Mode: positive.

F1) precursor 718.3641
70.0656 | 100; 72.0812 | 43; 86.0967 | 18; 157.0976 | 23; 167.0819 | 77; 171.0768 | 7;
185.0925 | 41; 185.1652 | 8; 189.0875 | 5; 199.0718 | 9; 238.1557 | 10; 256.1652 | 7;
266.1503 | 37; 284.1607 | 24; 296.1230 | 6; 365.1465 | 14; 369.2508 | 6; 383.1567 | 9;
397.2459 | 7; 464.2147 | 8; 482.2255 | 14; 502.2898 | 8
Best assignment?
Likely formula C30H51N7O13 ([M+H]+, ion C30H52N7O13+). Likely class: Polypeptides. Observed at 2.3 min.
Peak formulas, by exact mass: m/z 70.0656 C4H8N+; m/z 72.0812 C4H10N+; m/z 86.0967 C5H12N+; m/z 157.0976 C7H13N2O2+; m/z 167.0819 C8H11N2O2+; m/z 171.0768 C7H11N2O3+; m/z 185.0925 C8H13N2O3+; m/z 185.1652 C10H21N2O+; m/z 189.0875 C7H13N2O4+; m/z 199.0718 C8H11N2O4+; m/z 238.1557 C12H20N3O2+; m/z 266.1503 C13H20N3O3+; m/z 284.1607 C13H22N3O4+

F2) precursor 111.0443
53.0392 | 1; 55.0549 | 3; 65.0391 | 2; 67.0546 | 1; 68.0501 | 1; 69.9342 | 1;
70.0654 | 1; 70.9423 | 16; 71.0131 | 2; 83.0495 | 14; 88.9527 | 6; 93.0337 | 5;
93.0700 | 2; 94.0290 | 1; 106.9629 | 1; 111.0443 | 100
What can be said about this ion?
Likely formula C6H6O2 ([M+H]+, ion C6H7O2+). Observed at 2.1 min.
Peak formulas, by exact mass: m/z 55.0549 C4H7+ (C2O2 lost); m/z 65.0391 C5H5+ (CH2O2 lost); m/z 67.0546 C5H7+ (CO2 lost); m/z 71.0131 C3H3O2+ (C3H4 lost); m/z 83.0495 C5H7O+ (CO lost); m/z 93.0337 C6H5O+ (H2O lost); m/z 111.0443 precursor
Ranked candidates for C6H6O2 [M+H]+: 2-methyl-4h-pyran-4-one, Cc1cc(=O)cco1, p=0.17; 3-methylpyran-4-one, Cc1coccc1=O, p=0.05; not listed, p=0.78

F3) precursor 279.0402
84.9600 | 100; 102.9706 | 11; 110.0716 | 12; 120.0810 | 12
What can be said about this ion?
Reads as inorganic or metal-containing ion. Observed at 2.0 min.

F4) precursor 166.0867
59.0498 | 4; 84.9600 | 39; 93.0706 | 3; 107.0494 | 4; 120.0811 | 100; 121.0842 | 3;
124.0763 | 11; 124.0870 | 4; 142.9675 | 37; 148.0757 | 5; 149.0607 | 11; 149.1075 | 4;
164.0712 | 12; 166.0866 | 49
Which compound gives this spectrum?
Ion formula C9H12NO2+; adduct and structure open. This scan alone may not settle the call. Observed at 2.0 min.
Peak formulas, by exact mass: m/z 120.0811 C8H10N+ (CH2O2 lost); m/z 124.0763 C7H10NO+ (C2H2O lost); m/z 148.0757 C9H10NO+ (H2O lost); m/z 149.0607 C9H9O2+ (NH3 lost); m/z 166.0866 precursor

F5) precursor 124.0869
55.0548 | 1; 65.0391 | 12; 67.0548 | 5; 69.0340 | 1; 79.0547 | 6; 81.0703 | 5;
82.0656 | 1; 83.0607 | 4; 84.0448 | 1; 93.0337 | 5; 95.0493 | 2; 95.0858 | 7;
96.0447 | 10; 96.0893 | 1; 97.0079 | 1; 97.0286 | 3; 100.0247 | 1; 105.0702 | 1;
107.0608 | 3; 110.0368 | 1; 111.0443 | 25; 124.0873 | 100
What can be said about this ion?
Best ion formula, uncertain: C6H10N3+. Observed at 2.4 min.

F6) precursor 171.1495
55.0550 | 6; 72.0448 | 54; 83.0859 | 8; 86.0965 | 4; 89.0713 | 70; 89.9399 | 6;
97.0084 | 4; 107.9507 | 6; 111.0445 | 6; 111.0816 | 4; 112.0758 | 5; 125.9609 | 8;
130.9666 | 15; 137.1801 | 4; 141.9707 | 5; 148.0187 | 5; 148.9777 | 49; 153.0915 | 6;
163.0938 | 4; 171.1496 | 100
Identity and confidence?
Tentatively 3-Cyclohexyl-1,1-dimethylurea, CN(C)C(=O)NC1CCCCC1 (C9H18N2O, [M+H]+). Observed at 2.1 min.
Peak formulas, by exact mass: m/z 55.0550 C4H7+; m/z 72.0448 C3H6NO+ (C6H13N lost); m/z 83.0859 C6H11+ (C3H8N2O lost); m/z 86.0965 C5H12N+ (C4H7NO lost); m/z 89.0713 C3H9N2O+ (C6H10 lost); m/z 111.0816 C7H11O+ (C2H8N2 lost); m/z 112.0758 C6H10NO+ (C3H9N lost); m/z 171.1496 precursor
Ranked candidates for C9H18N2O [M+H]+: 3-Cyclohexyl-1,1-dimethylurea, CN(C)C(=O)NC1CCCCC1, p=0.59; not listed, p=0.41

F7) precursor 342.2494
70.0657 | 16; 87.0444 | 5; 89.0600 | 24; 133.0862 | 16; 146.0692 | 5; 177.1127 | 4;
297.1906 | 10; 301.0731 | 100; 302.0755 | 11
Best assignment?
Best ion formula, uncertain: C15H36NO7+. Some main peaks are unassigned, so the spectrum may be mixed. Observed at 2.4 min.

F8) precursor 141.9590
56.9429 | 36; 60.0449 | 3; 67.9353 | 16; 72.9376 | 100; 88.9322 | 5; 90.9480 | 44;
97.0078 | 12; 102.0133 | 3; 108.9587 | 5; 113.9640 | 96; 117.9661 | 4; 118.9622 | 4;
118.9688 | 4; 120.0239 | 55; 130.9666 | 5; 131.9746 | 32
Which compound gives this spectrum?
Reads as inorganic or metal-containing ion. Observed at 2.3 min.

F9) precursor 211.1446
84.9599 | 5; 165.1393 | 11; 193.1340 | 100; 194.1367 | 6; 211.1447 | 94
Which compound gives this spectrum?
Tentatively 8-(1H-imidazol-5-yl)octanoic acid, O=C(O)CCCCCCCc1cnc[nH]1 (C11H18N2O2, [M+H]+). Observed at 2.0 min.
Peak formulas, by exact mass: m/z 165.1393 C10H17N2+ (CH2O2 lost); m/z 193.1340 C11H17N2O+ (H2O lost); m/z 211.1447 precursor
Ranked candidates for C11H18N2O2 [M+H]+: 8-(1H-imidazol-5-yl)octanoic acid, O=C(O)CCCCCCCc1cnc[nH]1, p=0.54; not listed, p=0.46

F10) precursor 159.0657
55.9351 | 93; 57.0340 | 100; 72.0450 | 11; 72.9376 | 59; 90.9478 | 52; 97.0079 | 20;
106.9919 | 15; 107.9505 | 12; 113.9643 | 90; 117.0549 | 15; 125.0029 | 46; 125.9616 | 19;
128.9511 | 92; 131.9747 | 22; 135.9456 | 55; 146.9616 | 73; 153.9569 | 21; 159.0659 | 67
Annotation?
Best ion formula, uncertain: C7H11O4+. This scan alone may not settle the call. Some main peaks are unassigned, so the spectrum may be mixed. Observed at 2.2 min.

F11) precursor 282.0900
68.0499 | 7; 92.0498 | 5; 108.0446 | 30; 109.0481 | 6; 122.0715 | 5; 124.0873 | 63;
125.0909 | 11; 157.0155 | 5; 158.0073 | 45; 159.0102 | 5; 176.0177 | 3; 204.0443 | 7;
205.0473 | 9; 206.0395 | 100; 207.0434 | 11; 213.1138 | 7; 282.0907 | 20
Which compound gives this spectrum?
Low-mass fragments fit 124.0873 C6H10N3+, 108.0446 C6H6NO+, 68.0499 C4H6N+. No formula scored well. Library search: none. Observed at 2.4 min.

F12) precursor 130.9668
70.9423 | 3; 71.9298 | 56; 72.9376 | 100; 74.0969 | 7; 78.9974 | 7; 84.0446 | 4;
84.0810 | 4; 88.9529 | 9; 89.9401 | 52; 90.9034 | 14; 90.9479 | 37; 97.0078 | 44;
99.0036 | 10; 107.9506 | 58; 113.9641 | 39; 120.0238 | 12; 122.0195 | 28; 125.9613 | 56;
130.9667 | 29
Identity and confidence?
Probably not a sample metabolite as such: iron adduct ion, FeC2H5NO2+. Observed at 2.2 min.

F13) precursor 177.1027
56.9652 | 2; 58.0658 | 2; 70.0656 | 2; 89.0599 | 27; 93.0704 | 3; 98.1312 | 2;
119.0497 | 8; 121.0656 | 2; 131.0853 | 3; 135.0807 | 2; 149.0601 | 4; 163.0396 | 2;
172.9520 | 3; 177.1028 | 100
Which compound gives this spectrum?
Best ion formula, uncertain: C10H13N2O+. This scan alone may not settle the call. Observed at 2.3 min.

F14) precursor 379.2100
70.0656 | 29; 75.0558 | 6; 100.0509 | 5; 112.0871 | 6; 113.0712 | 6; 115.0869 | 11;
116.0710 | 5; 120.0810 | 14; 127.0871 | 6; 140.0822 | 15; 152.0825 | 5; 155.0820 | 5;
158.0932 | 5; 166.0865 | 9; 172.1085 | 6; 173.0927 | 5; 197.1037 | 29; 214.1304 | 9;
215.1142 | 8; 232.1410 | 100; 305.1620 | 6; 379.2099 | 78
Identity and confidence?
Likely Gly-Arg-Phe, NCC(=O)NC(CCCN=C(N)N)C(=O)NC(Cc1ccccc1)C(=O)O or a close isomer (C17H26N6O4, [M+H]+). Observed at 2.2 min.
Peak formulas, by exact mass: m/z 70.0656 C4H8N+; m/z 75.0558 C2H7N2O+; m/z 100.0509 C3H6N3O+; m/z 112.0871 C5H10N3+; m/z 113.0712 C5H9N2O+; m/z 115.0869 C5H11N2O+; m/z 116.0710 C5H10NO2+; m/z 120.0810 C8H10N+; m/z 127.0871 C6H11N2O+; m/z 140.0822 C6H10N3O+; m/z 152.0825 C7H10N3O+; m/z 155.0820 C7H11N2O2+; m/z 158.0932 C6H12N3O2+; m/z 166.0865 C9H12NO2+; m/z 172.1085 C7H14N3O2+; m/z 173.0927 C7H13N2O3+; m/z 197.1037 C8H13N4O2+; m/z 214.1304 C8H16N5O2+; m/z 215.1142 C8H15N4O3+; m/z 232.1410 C8H18N5O3+; m/z 305.1620 C15H21N4O3+ (C2H6N2O lost); m/z 379.2099 precursor
Ranked candidates for C17H26N6O4 [M+H]+: Gly-Arg-Phe, NCC(=O)NC(CCCN=C(N)N)C(=O)NC(Cc1ccccc1)C(=O)O, p=0.72; not listed, p=0.28

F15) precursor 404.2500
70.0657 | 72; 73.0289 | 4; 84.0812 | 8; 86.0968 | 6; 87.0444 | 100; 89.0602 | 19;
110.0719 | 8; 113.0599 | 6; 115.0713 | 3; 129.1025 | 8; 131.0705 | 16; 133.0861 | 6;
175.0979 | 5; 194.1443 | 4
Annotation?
Low-mass fragments fit 133.0861 C6H13O3+, 131.0705 C6H11O3+, 129.1025 C6H13N2O+, 113.0599 C6H9O2+, 89.0602 C4H9O2+, 87.0444 C4H7O2+, 86.0968 C5H12N+, 84.0812 C5H10N+, 70.0657 C4H8N+. No formula scored well. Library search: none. Observed at 2.4 min.

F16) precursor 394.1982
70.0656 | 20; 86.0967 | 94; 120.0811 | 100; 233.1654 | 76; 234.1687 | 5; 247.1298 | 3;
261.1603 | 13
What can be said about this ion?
[M+H]+ of C19H27N3O6; a weak lead is Ile-Phe-Asp, CCC(C)C(N)C(=O)NC(Cc1ccccc1)C(=O)NC(CC(=O)O)C(=O)O or something close to it. Likely class: Carboxylic acids and derivatives. Observed at 2.2 min.
Peak formulas, by exact mass: m/z 70.0656 C4H8N+; m/z 86.0967 C5H12N+; m/z 120.0811 C8H10N+; m/z 233.1654 C14H21N2O+; m/z 261.1603 C15H21N2O2+
Ranked candidates for C19H27N3O6 [M+H]+: Ile-Phe-Asp, CCC(C)C(N)C(=O)NC(Cc1ccccc1)C(=O)NC(CC(=O)O)C(=O)O, p=0.51; Leu-Phe-Asp, CC(C)CC(N)C(=O)NC(Cc1ccccc1)C(=O)NC(CC(=O)O)C(=O)O, p=0.09; not listed, p=0.40

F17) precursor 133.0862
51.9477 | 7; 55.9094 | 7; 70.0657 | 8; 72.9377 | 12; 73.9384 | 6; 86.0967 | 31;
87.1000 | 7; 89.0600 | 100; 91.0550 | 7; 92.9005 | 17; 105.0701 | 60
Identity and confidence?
Low-mass fragments fit 89.0600 C4H9O2+, 70.0657 C4H8N+. No formula scored well. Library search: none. Observed at 2.2 min.

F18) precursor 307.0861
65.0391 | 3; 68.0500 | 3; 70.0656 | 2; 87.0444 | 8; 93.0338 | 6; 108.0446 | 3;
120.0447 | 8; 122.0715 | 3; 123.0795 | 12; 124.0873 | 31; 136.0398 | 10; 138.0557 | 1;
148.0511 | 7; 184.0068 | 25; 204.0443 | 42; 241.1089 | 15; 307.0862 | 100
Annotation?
[M+H]+ of C13H14N4O3S, probably Cc1cc(C)nc(NS(=O)(=O)c2ccc(NC=O)cc2)n1. Observed at 2.4 min.
Peak formulas, by exact mass: m/z 65.0391 C5H5+; m/z 68.0500 C4H6N+; m/z 70.0656 C4H8N+; m/z 87.0444 C4H7O2+; m/z 93.0338 C6H5O+; m/z 108.0446 C6H6NO+; m/z 120.0447 C7H6NO+; m/z 122.0715 C6H8N3+; m/z 123.0795 C6H9N3+•; m/z 124.0873 C6H10N3+; m/z 136.0398 C7H6NO2+; m/z 148.0511 C7H6N3O+; m/z 184.0068 C7H6NO3S+; m/z 204.0443 C6H10N3O3S+; m/z 241.1089 C13H13N4O+ (H2O2S lost); m/z 307.0862 precursor
Ranked candidates for C13H14N4O3S [M+H]+: Cc1cc(C)nc(NS(=O)(=O)c2ccc(NC=O)cc2)n1, p=0.73; not listed, p=0.27

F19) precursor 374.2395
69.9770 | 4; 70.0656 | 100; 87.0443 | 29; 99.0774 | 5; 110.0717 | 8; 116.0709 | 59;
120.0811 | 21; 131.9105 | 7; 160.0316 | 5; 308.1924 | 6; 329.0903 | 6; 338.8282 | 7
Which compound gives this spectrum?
Low-mass fragments fit 120.0811 C8H10N+, 116.0709 C5H10NO2+, 110.0717 C5H8N3+, 87.0443 C4H7O2+, 70.0656 C4H8N+. No formula scored well. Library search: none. Observed at 2.4 min.

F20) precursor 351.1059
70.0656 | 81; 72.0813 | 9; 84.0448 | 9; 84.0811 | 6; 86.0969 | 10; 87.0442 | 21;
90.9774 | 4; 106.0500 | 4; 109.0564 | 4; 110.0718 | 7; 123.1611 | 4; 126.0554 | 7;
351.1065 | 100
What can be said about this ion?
Low-mass fragments fit 126.0554 C6H8NO2+, 87.0442 C4H7O2+, 86.0969 C5H12N+, 84.0811 C5H10N+, 84.0448 C4H6NO+, 72.0813 C4H10N+, 70.0656 C4H8N+. No formula scored well. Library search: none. Observed at 2.3 min.

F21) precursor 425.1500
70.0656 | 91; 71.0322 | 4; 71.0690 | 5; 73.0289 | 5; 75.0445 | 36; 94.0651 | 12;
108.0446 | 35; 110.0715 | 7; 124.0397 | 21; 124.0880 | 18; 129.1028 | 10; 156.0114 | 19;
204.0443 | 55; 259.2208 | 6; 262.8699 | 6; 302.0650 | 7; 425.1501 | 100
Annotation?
Likely formula C18H24N4O6S ([M+H]+, ion C18H25N4O6S+). This scan alone may not settle the call. Observed at 2.3 min.
Peak formulas, by exact mass: m/z 70.0656 C4H8N+; m/z 73.0289 C3H5O2+; m/z 75.0445 C3H7O2+; m/z 94.0651 C6H8N+; m/z 108.0446 C6H6NO+; m/z 110.0715 C5H8N3+; m/z 124.0397 C6H6NO2+; m/z 124.0880 C6H10N3+; m/z 129.1028 C6H13N2O+; m/z 156.0114 C6H6NO2S+; m/z 425.1501 precursor
Ranked candidates for C18H24N4O6S [M+H]+: Cc1cc(C)nc(NS(=O)(=O)c2ccc(NC3OC(C)C(O)C(O)C3O)cc2)n1 (in silico), p=0.17; not listed, p=0.83

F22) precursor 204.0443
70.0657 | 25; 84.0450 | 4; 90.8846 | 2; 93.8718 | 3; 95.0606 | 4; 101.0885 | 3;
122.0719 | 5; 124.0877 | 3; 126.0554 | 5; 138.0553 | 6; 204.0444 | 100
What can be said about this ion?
Best ion formula, uncertain: C14H6NO+. May be an in-source fragment. Observed at 2.4 min.

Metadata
Sample origin: Homo sapiens
Instrument: Q Exactive
Material: saliva
Time: 16:00 h
Extract: 80% methanol
Title: SEED - Saliva Dataset
